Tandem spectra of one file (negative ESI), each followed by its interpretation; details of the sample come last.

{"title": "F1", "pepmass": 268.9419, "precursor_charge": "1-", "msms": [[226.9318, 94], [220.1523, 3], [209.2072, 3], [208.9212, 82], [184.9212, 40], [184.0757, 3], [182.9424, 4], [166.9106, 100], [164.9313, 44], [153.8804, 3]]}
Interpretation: Likely inorganic or metal-containing ion. (p = 0.80). RT 34.5 min.

{"title": "F2", "pepmass": 89.0243, "precursor_charge": "1-", "msms": [[89.0242, 100, "C3H5O3- (precursor)"], [61.9614, 3], [60.9926, 28, "CHO3- (loss of C2H4)"], [59.0133, 52, "C2H3O2- (loss of CH2O)"], [57.8926, 3]]}
Interpretation: Likely formula C3H6O3 ([M-H]-, ion C3H5O3-). A better scan would help confirm this. (p = 0.80). RT 33.8 min.
Possible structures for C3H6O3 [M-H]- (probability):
Methoxyacetic acid, COCC(=O)O: 0.13
2-methyloxirane-2,3-diol, CC1(O)OC1O: 0.09
oxetane-2,3-diol, OC1COC1O: 0.08
oxetane-2,2-diol, OC1(O)CCO1: 0.08
oxetane-2,4-diol, OC1CC(O)O1: 0.07
none of these: 0.55

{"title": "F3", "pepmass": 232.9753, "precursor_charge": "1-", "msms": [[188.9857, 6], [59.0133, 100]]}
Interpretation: Small ions: 59.0133 C2H3O2-. Formula candidates: C7H5O7S- (score 0.22, explains 84%). RT 34.0 min.

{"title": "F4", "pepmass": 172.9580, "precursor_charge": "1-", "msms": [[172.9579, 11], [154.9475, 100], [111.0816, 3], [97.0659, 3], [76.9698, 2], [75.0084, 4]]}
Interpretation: Likely inorganic or metal-containing ion. (p = 0.80). RT 34.4 min.

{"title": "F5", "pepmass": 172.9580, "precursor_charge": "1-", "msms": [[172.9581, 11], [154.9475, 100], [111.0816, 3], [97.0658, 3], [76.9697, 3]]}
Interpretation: Likely inorganic or metal-containing ion. (p = 0.80). RT 34.3 min.

{"title": "F6", "pepmass": 89.0243, "precursor_charge": "1-", "msms": [[89.0243, 100, "C3H5O3- (precursor)"], [70.9971, 3], [64.0014, 3], [60.9926, 27, "CHO3- (loss of C2H4)"], [59.0133, 74, "C2H3O2- (loss of CH2O)"], [55.9969, 2], [50.9679, 3]]}
Interpretation: Likely formula C3H6O3 ([M-H]-, ion C3H5O3-). (p = 0.86). RT 34.1 min.
Possible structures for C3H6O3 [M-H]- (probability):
2-methyloxirane-2,3-diol, CC1(O)OC1O: 0.17
3-hydroxypropionic acid, O=C(O)CCO: 0.10
oxetane-2,2-diol, OC1(O)CCO1: 0.10
Methoxyacetic acid, COCC(=O)O: 0.09
none of these: 0.54

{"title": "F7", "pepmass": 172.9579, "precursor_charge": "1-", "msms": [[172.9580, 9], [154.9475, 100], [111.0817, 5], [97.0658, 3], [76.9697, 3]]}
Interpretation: Likely inorganic or metal-containing ion. (p = 0.80). RT 33.9 min.

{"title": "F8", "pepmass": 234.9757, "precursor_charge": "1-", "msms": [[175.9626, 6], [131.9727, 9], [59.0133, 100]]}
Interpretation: Small ions: 59.0133 C2H3O2-. Formula candidates: C6H4ClN2O6- (score 0.22, explains 93%). RT 34.0 min.

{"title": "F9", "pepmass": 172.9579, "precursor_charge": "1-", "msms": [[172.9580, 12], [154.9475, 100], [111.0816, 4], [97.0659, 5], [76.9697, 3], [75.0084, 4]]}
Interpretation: Likely inorganic or metal-containing ion. (p = 0.80). RT 33.8 min.

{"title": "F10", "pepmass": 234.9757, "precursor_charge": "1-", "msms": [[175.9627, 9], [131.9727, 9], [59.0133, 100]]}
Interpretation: Small ions: 59.0133 C2H3O2-. Formula candidates: C6H4ClN2O6- (score 0.35, explains 100%). RT 34.1 min.

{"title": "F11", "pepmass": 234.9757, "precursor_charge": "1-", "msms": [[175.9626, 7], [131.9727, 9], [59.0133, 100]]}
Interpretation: Small ions: 59.0133 C2H3O2-. Formula candidates: C6H4ClN2O6- (score 0.36, explains 100%). RT 33.9 min.

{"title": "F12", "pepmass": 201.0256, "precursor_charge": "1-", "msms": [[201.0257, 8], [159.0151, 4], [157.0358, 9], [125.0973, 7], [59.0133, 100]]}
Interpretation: Formula candidates: C5H13O4S2- (score 0.13, explains 53%). RT 34.4 min.

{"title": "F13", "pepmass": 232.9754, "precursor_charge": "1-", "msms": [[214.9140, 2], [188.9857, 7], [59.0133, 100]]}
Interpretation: Small ions: 59.0133 C2H3O2-. Formula candidates: C7H5O7S- (score 0.60, explains 81%). The first would be C7H6O7S as [M-H]-. RT 33.8 min.

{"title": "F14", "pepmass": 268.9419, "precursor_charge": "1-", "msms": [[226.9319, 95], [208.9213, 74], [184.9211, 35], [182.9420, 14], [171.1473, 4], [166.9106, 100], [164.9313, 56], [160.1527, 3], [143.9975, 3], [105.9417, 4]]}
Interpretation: Likely inorganic or metal-containing ion. (p = 0.80). RT 34.3 min.

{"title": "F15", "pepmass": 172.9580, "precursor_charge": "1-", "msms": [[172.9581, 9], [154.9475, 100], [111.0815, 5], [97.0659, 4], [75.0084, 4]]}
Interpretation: Likely inorganic or metal-containing ion. (p = 0.80). RT 33.7 min.

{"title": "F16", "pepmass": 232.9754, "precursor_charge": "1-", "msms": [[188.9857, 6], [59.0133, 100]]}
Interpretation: Small ions: 59.0133 C2H3O2-. Formula candidates: C7H5O7S- (score 0.23, explains 84%). RT 33.7 min.

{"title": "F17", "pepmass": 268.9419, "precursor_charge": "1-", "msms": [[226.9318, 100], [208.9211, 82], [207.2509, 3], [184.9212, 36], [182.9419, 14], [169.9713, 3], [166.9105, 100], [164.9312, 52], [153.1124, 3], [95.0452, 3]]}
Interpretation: Likely inorganic or metal-containing ion. (p = 0.80). RT 34.0 min.

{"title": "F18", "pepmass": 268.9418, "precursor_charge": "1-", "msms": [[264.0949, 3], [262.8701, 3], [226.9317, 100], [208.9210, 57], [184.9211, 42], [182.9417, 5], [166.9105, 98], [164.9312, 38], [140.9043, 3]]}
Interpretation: Likely inorganic or metal-containing ion. (p = 0.80). RT 33.9 min.

{"title": "F19", "pepmass": 89.0243, "precursor_charge": "1-", "msms": [[89.0243, 100, "C3H5O3- (precursor)"], [87.0707, 3], [71.0455, 2], [67.0650, 2], [60.9926, 26, "CHO3- (loss of C2H4)"], [59.0133, 46, "C2H3O2- (loss of CH2O)"]]}
Interpretation: Ion formula probably C3H5O3-. (p = 0.77). RT 33.7 min.

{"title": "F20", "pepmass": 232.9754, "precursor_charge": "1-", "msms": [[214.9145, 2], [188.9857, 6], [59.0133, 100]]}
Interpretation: Small ions: 59.0133 C2H3O2-. Formula candidates: C7H5O7S- (score 0.51, explains 91%). The first would be C7H6O7S as [M-H]-. RT 34.4 min.

{"title": "F21", "pepmass": 89.0243, "precursor_charge": "1-", "msms": [[89.0243, 100, "C3H5O3- (precursor)"], [63.9272, 2], [60.9926, 25, "CHO3- (loss of C2H4)"], [59.0133, 58, "C2H3O2- (loss of CH2O)"]]}
Interpretation: Likely formula C3H6O3 ([M-H]-, ion C3H5O3-). A better scan would help confirm this. (p = 0.81). RT 34.3 min.
Possible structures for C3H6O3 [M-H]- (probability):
3-hydroxypropionic acid, O=C(O)CCO: 0.13
oxetane-2,2-diol, OC1(O)CCO1: 0.07
Methoxyacetic acid, COCC(=O)O: 0.05
2-methyloxirane-2,3-diol, CC1(O)OC1O: 0.05
2-(hydroxymethyl)oxiran-2-ol, OCC1(O)CO1: 0.05
none of these: 0.65

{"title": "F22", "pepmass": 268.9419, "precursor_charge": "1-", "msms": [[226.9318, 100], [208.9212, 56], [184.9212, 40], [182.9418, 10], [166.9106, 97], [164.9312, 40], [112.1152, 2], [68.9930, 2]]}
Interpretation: Likely inorganic or metal-containing ion. (p = 0.80). RT 33.7 min.

{"title": "F23", "pepmass": 89.0243, "precursor_charge": "1-", "msms": [[89.0243, 100, "C3H5O3- (precursor)"], [67.8934, 3], [60.9926, 32, "CHO3- (loss of C2H4)"], [59.0133, 67, "C2H3O2- (loss of CH2O)"]]}
Interpretation: Likely formula C3H6O3 ([M-H]-, ion C3H5O3-). (p = 0.88). RT 34.4 min.
Possible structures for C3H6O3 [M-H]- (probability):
2-methyloxirane-2,3-diol, CC1(O)OC1O: 0.19
oxetane-2,2-diol, OC1(O)CCO1: 0.09
Methoxyacetic acid, COCC(=O)O: 0.08
Glyceraldehyde, O=CC(O)CO: 0.07
none of these: 0.57

{"title": "F24", "pepmass": 89.0243, "precursor_charge": "1-", "msms": [[89.0243, 100, "C3H5O3- (precursor)"], [60.9926, 26, "CHO3- (loss of C2H4)"], [59.0133, 54, "C2H3O2- (loss of CH2O)"], [51.0700, 2]]}
Interpretation: Likely formula C3H6O3 ([M-H]-, ion C3H5O3-). (p = 0.88). RT 34.2 min.
Possible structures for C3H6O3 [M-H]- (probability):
oxetane-2,2-diol, OC1(O)CCO1: 0.13
Methoxyacetic acid, COCC(=O)O: 0.11
2-methyloxirane-2,3-diol, CC1(O)OC1O: 0.11
Glyceraldehyde, O=CC(O)CO: 0.08
none of these: 0.57

{"title": "F25", "pepmass": 89.0243, "precursor_charge": "1-", "msms": [[89.0243, 100, "C3H5O3- (precursor)"], [76.9304, 3], [60.9926, 37, "CHO3- (loss of C2H4)"], [59.0133, 74, "C2H3O2- (loss of CH2O)"]]}
Interpretation: Likely formula C3H6O3 ([M-H]-, ion C3H5O3-). (p = 0.78). RT 34.6 min.
Possible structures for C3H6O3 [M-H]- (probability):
oxetane-2,2-diol, OC1(O)CCO1: 0.04
Methoxyacetic acid, COCC(=O)O: 0.04
2-methyloxirane-2,3-diol, CC1(O)OC1O: 0.04
2-(hydroxymethyl)oxiran-2-ol, OCC1(O)CO1: 0.03
none of these: 0.85

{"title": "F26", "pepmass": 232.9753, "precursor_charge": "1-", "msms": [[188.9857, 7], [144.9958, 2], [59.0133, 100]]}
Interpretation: Small ions: 59.0133 C2H3O2-. Formula candidates: C7H5O7S- (score 0.23, explains 83%). RT 34.2 min.

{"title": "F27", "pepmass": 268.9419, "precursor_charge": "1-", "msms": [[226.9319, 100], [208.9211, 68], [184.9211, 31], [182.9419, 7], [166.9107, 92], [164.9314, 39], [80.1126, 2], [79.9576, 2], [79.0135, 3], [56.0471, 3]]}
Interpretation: Likely inorganic or metal-containing ion. (p = 0.80). RT 34.1 min.

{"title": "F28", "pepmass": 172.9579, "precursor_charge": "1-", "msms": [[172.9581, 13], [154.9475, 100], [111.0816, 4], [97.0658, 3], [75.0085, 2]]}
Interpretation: Likely inorganic or metal-containing ion. A better scan would help confirm this. (p = 0.78). RT 34.1 min.

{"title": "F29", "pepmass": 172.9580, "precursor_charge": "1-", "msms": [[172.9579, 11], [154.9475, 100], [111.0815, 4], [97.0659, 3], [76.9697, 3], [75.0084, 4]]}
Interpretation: Likely inorganic or metal-containing ion. (p = 0.80). RT 34.6 min.

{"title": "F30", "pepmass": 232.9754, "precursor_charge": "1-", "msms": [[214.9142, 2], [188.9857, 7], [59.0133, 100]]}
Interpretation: Small ions: 59.0133 C2H3O2-. Formula candidates: C7H5O7S- (score 0.53, explains 85%). The first would be C7H6O7S as [M-H]-. RT 34.3 min.

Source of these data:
Sample origin: Mus musculus
Instrument: Thermo Exactive Plus Orbitrap
Study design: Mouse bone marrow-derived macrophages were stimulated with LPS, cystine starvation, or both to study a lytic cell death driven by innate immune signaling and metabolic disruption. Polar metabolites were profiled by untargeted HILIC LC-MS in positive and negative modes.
Sample metadata: time: 9 h; method: HILIC, negative mode; material: bone marrow-derived macrophages; treatment: cystine starvation plus LPS; genotype: wild type
Project: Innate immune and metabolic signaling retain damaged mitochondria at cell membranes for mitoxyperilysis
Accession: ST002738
